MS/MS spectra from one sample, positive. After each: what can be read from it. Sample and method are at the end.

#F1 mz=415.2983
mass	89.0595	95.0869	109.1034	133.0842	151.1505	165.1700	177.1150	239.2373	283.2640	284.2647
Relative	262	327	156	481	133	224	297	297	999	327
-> By mass alone: 89.0595 C4H9O2+. Possible markers: 89.0595 (polyethylene glycol unit). Formula: undetermined. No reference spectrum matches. Elutes at 445 s.

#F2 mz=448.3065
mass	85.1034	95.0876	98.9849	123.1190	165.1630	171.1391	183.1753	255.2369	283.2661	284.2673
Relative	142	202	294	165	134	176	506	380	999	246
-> Best ion formula, uncertain: C26H42NO5+. This scan alone may not settle the call. Much of the strong signal is not assigned to this ion. Elutes at 444 s.

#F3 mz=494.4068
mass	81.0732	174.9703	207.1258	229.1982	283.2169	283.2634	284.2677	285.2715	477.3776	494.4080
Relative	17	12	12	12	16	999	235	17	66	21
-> Ion formula C26H56NO7+; adduct and structure open. Much of the strong signal is not assigned to this ion. Elutes at 453 s.

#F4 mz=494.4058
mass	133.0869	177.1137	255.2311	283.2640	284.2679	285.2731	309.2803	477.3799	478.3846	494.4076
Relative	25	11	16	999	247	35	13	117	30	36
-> Ion formula C26H56NO7+; adduct and structure open. Much of the strong signal is not assigned to this ion. Elutes at 454 s.

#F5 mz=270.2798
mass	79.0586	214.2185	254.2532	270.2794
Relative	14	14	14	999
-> Best ion formula, uncertain: C17H36NO+. Elutes at 457 s.

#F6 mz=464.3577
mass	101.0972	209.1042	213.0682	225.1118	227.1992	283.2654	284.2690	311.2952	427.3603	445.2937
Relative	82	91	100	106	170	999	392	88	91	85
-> Best ion formula, uncertain: C24H50NO7+. This scan alone may not settle the call. Elutes at 450 s.

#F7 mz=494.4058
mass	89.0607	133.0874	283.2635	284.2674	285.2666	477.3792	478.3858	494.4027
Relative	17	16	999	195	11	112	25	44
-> Ion formula C26H56NO7+; adduct and structure open. Much of the strong signal is not assigned to this ion. Elutes at 455 s.

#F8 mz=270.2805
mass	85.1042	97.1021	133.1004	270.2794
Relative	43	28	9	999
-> Best ion formula, uncertain: C17H36NO+. This scan alone may not settle the call. Elutes at 458 s.

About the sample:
Sample origin: Homo sapiens
MS platform: maXis
Study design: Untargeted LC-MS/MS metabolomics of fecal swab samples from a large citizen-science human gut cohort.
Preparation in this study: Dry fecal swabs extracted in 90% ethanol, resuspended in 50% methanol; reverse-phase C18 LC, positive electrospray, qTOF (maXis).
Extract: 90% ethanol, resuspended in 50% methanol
Material: feces
Clinical group: unhealthy (not otherwise specified)
Data set: AmericanGut3K dataset
